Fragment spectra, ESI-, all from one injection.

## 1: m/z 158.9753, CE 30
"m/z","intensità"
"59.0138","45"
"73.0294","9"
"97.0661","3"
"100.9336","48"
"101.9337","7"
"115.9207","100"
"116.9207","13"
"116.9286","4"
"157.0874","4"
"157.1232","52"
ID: Likely inorganic or metal-containing ion. Retention time: 508 s.

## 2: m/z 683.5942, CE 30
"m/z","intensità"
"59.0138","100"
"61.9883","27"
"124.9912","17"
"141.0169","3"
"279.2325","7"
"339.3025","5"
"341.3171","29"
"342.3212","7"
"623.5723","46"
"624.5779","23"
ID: Mass differences fit C2H4O2 to 623.5723. Ranked ion formulas (unconfirmed): C40H79N2O6- 0.80. Under C40H79N2O6-: main product ions: 623.5723 C38H75N2O4-, 341.3171 C20H41N2O2-, 339.3025 C20H39N2O2-, 279.2325 C18H31O2-, 59.0138 C2H3O2-. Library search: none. Retention time: 514 s.

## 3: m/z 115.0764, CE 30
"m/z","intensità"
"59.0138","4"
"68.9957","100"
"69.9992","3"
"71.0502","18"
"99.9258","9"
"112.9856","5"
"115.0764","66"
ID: C6H11O2-; most likely C6H12O2 as [M-H]-. No structure assigned. Some main peaks are unassigned, so the spectrum may be mixed. Retention time: 494 s.

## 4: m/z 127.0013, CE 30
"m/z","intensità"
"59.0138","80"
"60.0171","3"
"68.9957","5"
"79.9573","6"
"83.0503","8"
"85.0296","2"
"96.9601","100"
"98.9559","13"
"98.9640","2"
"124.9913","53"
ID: Small ions: 59.0138 C2H3O2-. No formula scored well. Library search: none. Retention time: 522 s.

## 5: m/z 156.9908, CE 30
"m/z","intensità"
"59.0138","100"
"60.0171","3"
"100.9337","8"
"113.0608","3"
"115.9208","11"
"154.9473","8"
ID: Mass differences fit H3PO4 to 59.0138. Small ions: 59.0138 C2H3O2-. No formula scored well. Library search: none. The spectrum may be mixed. Retention time: 508 s.

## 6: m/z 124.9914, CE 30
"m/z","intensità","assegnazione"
"59.0138","12","C2H3O2- (H2O2S lost)"
"68.9958","3",""
"79.9573","2",""
"96.9600","100","HO4S- hydrogen sulfate"
"124.9913","58","precursor"
ID: Likely Ethyl sulfate, CCOS(=O)(=O)O (C2H6O4S, [M-H]-). Class: Organic sulfuric acids and derivatives. Retention time: 499 s.
Chance of each structure for C2H6O4S [M-H]-: Ethyl sulfate, CCOS(=O)(=O)O, p=0.88; none of these, p=0.12

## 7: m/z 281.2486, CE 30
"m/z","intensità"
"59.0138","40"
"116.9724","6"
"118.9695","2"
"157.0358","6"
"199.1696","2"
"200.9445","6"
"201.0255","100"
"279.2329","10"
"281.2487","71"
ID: C18H33O2-; most likely C18H34O2 as [M-H]-. No structure assigned. Retention time: 519 s.

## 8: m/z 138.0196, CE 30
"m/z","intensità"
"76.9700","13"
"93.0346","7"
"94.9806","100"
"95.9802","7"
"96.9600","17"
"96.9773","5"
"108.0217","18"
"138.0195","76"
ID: The ion is C6H4NO3-. Some main peaks are unassigned, so the spectrum may be mixed. Retention time: 511 s.

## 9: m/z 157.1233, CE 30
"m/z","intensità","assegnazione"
"59.0138","94","C2H3O2- (C7H14 lost)"
"60.0171","4",""
"73.0294","4",""
"97.0659","2",""
"100.9336","23",""
"113.0608","3",""
"113.9263","3",""
"115.9206","48",""
"154.9472","2",""
"157.1232","100","precursor"
ID: C9H17O2-; most likely C9H18O2 as [M-H]-. No structure assigned. Retention time: 506 s.

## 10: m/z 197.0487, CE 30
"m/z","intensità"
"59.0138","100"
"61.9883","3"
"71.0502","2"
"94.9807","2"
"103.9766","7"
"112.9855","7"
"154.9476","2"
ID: Small ions: 59.0138 C2H3O2-. Ranked ion formulas (unconfirmed): C6H13O5S- 0.66; C8H10N2O2P- 0.09. Top candidate: [M-H]- of C6H14O5S. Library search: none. Retention time: 506 s.

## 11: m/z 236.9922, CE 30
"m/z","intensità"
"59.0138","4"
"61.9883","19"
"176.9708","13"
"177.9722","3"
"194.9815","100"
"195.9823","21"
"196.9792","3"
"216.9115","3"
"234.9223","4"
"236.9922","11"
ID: Likely inorganic or metal-containing ion. Retention time: 497 s.

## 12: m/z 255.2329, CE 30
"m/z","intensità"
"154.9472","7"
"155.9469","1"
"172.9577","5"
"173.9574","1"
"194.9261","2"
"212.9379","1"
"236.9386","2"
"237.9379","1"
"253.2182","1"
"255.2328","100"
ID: The ion is C16H31O2-. Retention time: 499 s.

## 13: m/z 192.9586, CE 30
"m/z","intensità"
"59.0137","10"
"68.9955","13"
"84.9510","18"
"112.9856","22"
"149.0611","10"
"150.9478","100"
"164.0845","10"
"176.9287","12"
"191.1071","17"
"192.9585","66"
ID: Likely inorganic or metal-containing ion. Retention time: 510 s.

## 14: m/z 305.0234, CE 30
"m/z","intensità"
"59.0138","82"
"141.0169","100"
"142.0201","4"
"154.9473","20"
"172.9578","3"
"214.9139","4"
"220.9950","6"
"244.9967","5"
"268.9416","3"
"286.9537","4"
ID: Likely salt cluster ion: C8H12O8Na3-. Retention time: 522 s.

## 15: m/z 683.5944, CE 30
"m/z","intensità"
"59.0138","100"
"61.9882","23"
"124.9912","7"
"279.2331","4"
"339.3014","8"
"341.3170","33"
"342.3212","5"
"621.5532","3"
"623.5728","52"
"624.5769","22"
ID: Mass differences fit C2H4O2 to 623.5728. Ranked ion formulas (unconfirmed): C40H79N2O6- 0.79. Under C40H79N2O6-: main product ions: 623.5728 C38H75N2O4-, 341.3170 C20H41N2O2-, 339.3014 C20H39N2O2-, 279.2331 C18H31O2-, 59.0138 C2H3O2-. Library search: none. Retention time: 489 s.

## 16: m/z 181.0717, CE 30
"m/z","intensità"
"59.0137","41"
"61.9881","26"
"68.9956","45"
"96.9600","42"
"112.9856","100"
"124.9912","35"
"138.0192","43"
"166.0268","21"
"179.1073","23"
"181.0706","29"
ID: The ion is C6H13O6-. Some main peaks are unassigned, so the spectrum may be mixed. Retention time: 501 s.

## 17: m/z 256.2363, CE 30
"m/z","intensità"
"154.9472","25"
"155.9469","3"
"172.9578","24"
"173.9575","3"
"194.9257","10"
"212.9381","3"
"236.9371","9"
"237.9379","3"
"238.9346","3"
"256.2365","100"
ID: The ion is C16H31O2-. What was isolated is the M+1 isotope of that ion. Retention time: 504 s.

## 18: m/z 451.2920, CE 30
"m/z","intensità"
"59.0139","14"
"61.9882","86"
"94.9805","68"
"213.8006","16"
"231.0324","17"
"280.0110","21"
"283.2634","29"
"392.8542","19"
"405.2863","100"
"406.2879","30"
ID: Mass differences fit CH2O2 to 405.2863. Small ions: 59.0139 C2H3O2-. No formula scored well. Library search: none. Retention time: 508 s.

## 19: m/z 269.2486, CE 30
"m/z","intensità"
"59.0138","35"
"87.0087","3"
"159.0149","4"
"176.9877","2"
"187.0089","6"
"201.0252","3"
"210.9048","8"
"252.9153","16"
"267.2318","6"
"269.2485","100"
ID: C17H33O2-; most likely C17H34O2 as [M-H]-. No structure assigned. Retention time: 520 s.

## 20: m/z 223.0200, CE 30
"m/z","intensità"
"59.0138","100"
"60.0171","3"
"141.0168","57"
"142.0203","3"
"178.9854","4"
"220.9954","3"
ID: Likely salt cluster ion: C6H9O6Na2-. Retention time: 514 s.

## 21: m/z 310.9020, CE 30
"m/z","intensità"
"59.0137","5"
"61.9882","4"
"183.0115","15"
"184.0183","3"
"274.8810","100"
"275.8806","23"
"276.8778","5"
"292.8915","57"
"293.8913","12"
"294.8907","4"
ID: Likely inorganic or metal-containing ion. The spectrum may be mixed. Retention time: 486 s.

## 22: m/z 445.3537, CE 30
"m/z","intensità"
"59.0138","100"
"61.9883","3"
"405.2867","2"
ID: Small ions: 59.0138 C2H3O2-. Ranked ion formulas (unconfirmed): C25H49O6- 0.86. Top candidate: [M-H]- of C25H50O6. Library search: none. Retention time: 519 s.

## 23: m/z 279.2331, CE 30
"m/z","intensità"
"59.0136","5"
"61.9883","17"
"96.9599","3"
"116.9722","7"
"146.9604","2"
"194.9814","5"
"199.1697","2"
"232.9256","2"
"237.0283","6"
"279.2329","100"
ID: The ion is C18H31O2-. Retention time: 499 s.

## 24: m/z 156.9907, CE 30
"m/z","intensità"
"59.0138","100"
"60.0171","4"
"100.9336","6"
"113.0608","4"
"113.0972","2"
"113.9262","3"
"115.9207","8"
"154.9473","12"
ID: Mass differences fit H3PO4 to 59.0138. Small ions: 59.0138 C2H3O2-. No formula scored well. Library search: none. The spectrum may be mixed. Retention time: 486 s.

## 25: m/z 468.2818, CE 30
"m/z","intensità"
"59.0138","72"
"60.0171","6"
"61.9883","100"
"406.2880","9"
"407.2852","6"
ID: Small ions: 59.0138 C2H3O2-. Ranked ion formulas (unconfirmed): C21H42NO10- 0.78. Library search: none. Retention time: 523 s.

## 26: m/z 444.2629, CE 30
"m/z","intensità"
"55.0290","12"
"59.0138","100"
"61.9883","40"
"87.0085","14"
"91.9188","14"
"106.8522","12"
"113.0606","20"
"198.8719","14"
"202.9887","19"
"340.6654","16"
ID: Small ions: 113.0606 C6H9O2-, 87.0085 C3H3O3-, 59.0138 C2H3O2-. No formula scored well. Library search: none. Retention time: 488 s.

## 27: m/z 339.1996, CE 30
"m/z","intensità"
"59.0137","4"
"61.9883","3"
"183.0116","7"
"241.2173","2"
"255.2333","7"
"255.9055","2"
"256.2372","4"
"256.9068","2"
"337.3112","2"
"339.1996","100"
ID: Ion formula probably C19H31O3S-. Retention time: 494 s.

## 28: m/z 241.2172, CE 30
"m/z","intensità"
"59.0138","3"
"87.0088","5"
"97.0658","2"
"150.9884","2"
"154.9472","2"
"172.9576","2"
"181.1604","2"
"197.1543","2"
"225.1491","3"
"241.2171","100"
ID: Ion formula probably C15H29O2-. Retention time: 497 s.

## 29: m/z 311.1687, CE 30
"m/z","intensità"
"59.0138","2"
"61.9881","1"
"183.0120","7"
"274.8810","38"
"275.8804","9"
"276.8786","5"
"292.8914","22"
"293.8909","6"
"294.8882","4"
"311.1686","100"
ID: C17H27O3S-; most likely C17H28O3S as [M-H]-. No structure assigned. Retention time: 492 s.

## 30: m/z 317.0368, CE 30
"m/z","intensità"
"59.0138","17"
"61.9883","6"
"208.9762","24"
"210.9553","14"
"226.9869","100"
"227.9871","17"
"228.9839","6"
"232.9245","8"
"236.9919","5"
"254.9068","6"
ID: Likely inorganic or metal-containing ion. Retention time: 519 s.

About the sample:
Sample origin: Homo sapiens
Mass spectrometer: Thermo Q Exactive Orbitrap
Study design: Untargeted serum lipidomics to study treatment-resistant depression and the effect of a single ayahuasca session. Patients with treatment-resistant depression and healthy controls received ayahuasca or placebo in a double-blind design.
Material: blood serum
Clinical group: healthy control
Treatment: placebo
This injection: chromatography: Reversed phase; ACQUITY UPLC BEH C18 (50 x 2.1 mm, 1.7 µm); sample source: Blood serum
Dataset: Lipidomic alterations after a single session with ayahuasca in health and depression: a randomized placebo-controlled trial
